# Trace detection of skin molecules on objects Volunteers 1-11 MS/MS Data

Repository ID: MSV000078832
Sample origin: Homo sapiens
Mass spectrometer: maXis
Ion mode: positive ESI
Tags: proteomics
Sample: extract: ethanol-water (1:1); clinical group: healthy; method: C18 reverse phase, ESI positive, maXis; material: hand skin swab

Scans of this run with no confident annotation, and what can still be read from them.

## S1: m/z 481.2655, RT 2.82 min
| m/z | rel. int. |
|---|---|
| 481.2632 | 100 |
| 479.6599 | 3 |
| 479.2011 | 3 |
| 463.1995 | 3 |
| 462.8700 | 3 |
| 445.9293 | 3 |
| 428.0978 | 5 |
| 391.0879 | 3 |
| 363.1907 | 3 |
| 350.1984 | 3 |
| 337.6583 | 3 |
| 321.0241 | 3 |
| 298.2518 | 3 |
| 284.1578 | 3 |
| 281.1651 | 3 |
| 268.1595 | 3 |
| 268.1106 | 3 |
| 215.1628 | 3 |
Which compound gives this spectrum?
Composition C20H42NaO11+; not identified further. Another ion of the same compound would help confirm this.

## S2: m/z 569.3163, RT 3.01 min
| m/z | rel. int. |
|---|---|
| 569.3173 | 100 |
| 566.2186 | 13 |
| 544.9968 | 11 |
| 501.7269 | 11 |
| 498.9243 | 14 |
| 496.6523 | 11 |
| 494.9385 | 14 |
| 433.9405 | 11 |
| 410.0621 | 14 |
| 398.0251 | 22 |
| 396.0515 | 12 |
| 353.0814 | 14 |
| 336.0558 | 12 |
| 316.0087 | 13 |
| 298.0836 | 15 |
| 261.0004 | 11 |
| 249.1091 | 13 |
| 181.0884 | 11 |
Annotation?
Tentative composition C24H50NaO13+. Another ion of the same compound would help confirm this. Some main peaks are unassigned, so the spectrum may be mixed.

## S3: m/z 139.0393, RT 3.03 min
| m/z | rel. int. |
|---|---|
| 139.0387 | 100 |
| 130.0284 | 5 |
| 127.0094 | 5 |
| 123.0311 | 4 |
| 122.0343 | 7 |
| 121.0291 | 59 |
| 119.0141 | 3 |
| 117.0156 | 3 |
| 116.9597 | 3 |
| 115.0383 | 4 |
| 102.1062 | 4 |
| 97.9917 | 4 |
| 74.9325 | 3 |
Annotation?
Composition C7H7O3+; not identified further. This scan alone may not settle the call. Estimated probability 0.95.
Structure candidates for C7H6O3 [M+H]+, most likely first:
- Salicylic acid, O=C(O)c1ccccc1O (0.11)
- 6-hydroxy-5-oxocyclohexa-1,3-diene-1-carbaldehyde, O=CC1=CC=CC(=O)C1O (0.03)
- none of these (0.86)
Fragment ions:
- 139.0387 C7H7O3+ precursor
- 121.0291 C7H5O2+

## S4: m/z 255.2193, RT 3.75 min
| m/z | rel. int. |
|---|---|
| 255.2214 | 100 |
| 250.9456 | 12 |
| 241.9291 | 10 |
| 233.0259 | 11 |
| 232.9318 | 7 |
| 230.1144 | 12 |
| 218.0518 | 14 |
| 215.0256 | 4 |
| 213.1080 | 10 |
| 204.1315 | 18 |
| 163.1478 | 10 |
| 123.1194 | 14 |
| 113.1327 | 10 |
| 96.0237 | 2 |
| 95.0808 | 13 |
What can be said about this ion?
No confident match or formula.

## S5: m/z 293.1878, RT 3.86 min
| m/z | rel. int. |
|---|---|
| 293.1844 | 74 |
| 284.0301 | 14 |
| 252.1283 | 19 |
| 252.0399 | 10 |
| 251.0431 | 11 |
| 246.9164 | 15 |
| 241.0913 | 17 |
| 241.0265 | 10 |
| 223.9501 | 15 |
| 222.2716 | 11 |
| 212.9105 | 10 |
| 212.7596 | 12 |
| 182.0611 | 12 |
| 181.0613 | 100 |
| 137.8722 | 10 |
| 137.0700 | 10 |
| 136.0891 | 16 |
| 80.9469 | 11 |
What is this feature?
Tentative composition C16H25N2O3+.

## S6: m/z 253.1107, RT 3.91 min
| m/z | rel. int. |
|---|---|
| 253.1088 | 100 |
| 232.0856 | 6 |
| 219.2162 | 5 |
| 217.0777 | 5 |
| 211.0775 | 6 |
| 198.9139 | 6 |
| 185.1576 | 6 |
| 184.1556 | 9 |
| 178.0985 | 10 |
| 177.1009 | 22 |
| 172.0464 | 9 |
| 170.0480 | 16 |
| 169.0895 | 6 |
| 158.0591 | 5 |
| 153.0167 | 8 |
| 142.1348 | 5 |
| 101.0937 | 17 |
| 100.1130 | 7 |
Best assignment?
Candidate ion formulas, none certain: C14H13N4O+ (41% of fragment height).

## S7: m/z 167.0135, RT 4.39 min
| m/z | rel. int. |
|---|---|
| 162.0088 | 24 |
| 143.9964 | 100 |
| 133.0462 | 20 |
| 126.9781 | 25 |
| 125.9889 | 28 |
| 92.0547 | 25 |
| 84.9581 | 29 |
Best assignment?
Likely calcium adduct ion: CaC5H7N2O2+. Estimated probability 0.86.

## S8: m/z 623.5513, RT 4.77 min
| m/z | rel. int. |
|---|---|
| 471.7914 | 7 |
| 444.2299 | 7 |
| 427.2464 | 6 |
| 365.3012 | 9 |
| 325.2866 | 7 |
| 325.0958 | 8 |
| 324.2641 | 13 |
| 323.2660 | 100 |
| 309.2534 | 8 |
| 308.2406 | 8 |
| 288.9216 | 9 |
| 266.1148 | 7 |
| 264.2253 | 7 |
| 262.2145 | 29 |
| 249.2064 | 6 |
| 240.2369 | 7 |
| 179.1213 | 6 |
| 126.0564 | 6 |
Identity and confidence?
Ion C34H72N4NaO4+, likely [2M+Na]+ of C17H36N2O2; structure open. Another ion of the same compound would help confirm this. Estimated probability 0.76.
Fragment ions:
- 365.3012 C21H42NaO3+
